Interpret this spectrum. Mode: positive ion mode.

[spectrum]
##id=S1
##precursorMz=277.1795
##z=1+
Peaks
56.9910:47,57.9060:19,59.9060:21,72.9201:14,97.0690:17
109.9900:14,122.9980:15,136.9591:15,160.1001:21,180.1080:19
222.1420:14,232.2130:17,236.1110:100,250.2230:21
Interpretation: Tentative composition C17H25O3+. May be an in-source fragment. Some main peaks are unassigned, so the spectrum may be mixed. Eluted at 42.3 min.

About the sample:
Organism: Homo sapiens
MS platform: Orbitrap Eclipse
Sample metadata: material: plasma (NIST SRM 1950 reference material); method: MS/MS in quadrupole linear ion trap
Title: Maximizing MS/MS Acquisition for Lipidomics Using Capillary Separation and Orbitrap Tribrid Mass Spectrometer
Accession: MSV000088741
